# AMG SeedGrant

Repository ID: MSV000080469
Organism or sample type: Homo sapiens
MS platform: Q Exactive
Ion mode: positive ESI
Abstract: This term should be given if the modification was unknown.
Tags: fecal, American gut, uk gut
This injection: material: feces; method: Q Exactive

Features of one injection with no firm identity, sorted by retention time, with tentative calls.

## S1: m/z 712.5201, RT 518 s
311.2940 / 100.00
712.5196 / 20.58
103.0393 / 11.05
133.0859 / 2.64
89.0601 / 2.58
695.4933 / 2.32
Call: Low-mass fragments fit 103.0393 C4H7O3+. No formula scored well. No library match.

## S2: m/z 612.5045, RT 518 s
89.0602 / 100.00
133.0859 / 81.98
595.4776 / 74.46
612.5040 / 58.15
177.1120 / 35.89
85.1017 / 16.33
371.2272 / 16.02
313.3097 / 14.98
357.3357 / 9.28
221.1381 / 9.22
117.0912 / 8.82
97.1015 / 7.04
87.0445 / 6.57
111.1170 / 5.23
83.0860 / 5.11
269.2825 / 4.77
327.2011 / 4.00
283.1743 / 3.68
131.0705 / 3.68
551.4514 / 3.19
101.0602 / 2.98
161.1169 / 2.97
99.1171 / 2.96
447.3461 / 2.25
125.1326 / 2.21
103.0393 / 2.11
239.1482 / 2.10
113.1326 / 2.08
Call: Low-mass fragments fit 117.0912 C6H13O2+, 111.1170 C8H15+, 97.1015 C7H13+, 89.0602 C4H9O2+, 87.0445 C4H7O2+, 85.1017 C6H13+, 83.0860 C6H11+. Commonly read as 89.0602 (polyethylene glycol unit), though other structures fit. No formula scored well. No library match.

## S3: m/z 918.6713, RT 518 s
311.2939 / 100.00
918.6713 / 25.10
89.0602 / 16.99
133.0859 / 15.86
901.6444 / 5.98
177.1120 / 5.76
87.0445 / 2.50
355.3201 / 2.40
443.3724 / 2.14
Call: Low-mass fragments fit 89.0602 C4H9O2+. Commonly read as 89.0602 (polyethylene glycol unit), though other structures fit. No formula scored well. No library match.

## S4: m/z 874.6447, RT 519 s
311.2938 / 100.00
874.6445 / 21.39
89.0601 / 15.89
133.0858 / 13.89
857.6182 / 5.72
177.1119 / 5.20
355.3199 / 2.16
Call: Low-mass fragments fit 89.0601 C4H9O2+. Commonly read as 89.0601 (polyethylene glycol unit), though other structures fit. No formula scored well. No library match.

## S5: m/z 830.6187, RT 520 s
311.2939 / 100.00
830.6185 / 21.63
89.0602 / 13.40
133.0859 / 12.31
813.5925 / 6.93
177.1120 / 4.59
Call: Low-mass fragments fit 89.0602 C4H9O2+. No formula scored well. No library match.

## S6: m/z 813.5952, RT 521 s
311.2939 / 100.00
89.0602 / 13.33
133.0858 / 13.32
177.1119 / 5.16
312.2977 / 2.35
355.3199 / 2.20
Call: Low-mass fragments fit 89.0602 C4H9O2+. No formula scored well. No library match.

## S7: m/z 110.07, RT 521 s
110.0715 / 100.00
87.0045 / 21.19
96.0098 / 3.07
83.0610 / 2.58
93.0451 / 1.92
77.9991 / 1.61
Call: Low-mass fragments fit 93.0451 C5H5N2+, 83.0610 C4H7N2+. No formula scored well. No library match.

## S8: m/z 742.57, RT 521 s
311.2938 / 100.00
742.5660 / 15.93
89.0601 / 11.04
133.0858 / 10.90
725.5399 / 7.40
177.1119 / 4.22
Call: Low-mass fragments fit 89.0601 C4H9O2+. No formula scored well. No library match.

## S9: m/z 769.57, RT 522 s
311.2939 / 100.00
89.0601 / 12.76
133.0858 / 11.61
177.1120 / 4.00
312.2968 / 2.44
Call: Low-mass fragments fit 89.0601 C4H9O2+. No formula scored well. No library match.

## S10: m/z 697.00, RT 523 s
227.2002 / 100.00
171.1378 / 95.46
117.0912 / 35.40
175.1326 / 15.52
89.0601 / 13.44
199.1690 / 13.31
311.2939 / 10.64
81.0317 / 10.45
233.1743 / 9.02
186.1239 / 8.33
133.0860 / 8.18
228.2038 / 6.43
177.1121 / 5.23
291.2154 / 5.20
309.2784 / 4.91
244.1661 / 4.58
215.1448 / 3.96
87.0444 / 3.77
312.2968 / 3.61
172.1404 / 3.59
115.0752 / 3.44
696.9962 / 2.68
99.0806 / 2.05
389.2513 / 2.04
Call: Low-mass fragments fit 171.1378 C10H19O2+, 117.0912 C6H13O2+, 89.0601 C4H9O2+. No formula scored well. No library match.

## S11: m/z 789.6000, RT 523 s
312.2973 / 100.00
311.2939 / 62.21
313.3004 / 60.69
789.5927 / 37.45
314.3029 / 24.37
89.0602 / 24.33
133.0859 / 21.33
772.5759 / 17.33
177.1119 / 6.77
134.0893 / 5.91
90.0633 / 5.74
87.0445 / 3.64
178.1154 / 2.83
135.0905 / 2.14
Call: Low-mass fragments fit 89.0602 C4H9O2+. Commonly read as 89.0602 (polyethylene glycol unit), though other structures fit. No formula scored well. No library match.

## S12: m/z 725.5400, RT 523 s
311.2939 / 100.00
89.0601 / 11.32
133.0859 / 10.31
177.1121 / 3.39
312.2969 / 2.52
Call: Low-mass fragments fit 89.0601 C4H9O2+. No formula scored well. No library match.

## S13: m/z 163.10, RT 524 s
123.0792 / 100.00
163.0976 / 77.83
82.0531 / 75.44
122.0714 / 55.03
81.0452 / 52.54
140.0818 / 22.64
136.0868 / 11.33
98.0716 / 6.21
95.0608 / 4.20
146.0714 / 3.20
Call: The ion at 82.0531 would be the monomer if this is a proton-bound dimer. Low-mass fragments fit 81.0452 C4H5N2+. No formula scored well. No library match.

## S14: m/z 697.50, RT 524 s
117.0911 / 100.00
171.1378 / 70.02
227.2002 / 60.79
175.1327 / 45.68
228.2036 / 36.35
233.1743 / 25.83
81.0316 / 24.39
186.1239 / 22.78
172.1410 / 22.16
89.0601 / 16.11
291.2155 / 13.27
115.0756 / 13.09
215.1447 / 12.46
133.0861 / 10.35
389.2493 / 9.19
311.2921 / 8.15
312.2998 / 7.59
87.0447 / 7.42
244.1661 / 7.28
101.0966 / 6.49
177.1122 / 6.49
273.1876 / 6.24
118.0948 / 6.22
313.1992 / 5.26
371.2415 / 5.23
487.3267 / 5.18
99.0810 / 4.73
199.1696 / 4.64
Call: Low-mass fragments fit 171.1378 C10H19O2+, 117.0911 C6H13O2+, 115.0756 C6H11O2+, 101.0966 C6H13O+, 89.0601 C4H9O2+, 87.0447 C4H7O2+. Commonly read as 89.0601 (polyethylene glycol unit), though other structures fit. No formula scored well. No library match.

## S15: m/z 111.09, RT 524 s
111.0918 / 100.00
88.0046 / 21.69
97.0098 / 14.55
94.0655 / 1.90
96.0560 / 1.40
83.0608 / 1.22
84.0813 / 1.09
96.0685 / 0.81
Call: No formula scored well. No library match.

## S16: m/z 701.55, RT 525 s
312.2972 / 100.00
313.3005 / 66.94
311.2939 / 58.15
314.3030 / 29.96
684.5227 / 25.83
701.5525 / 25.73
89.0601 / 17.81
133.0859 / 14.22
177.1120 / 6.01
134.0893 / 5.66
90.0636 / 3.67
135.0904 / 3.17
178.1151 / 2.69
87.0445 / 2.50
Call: Low-mass fragments fit 89.0601 C4H9O2+. Commonly read as 89.0601 (polyethylene glycol unit), though other structures fit. No formula scored well. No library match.

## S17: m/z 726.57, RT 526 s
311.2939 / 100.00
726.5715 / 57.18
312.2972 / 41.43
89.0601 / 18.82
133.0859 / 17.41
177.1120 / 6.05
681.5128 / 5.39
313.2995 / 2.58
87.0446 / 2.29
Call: Low-mass fragments fit 89.0601 C4H9O2+. Commonly read as 89.0601 (polyethylene glycol unit), though other structures fit. No formula scored well. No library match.

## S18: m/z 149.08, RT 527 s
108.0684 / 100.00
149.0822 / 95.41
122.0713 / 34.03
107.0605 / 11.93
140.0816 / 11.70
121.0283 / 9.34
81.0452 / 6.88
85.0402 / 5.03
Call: Low-mass fragments fit 81.0452 C4H5N2+. No formula scored well. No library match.

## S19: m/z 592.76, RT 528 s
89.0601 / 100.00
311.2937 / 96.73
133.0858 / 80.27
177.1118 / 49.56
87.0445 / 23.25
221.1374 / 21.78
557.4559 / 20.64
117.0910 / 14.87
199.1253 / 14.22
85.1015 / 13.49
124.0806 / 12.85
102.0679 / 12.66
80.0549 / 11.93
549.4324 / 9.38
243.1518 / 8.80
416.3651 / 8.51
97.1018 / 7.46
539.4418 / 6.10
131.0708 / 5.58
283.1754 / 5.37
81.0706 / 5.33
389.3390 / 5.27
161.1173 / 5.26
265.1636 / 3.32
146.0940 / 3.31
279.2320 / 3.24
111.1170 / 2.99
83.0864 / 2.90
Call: Low-mass fragments fit 161.1173 C8H17O3+, 131.0708 C6H11O3+, 117.0910 C6H13O2+, 97.1018 C7H13+, 89.0601 C4H9O2+, 87.0445 C4H7O2+, 85.1015 C6H13+. Commonly read as 89.0601 (polyethylene glycol unit), though other structures fit. No formula scored well. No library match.
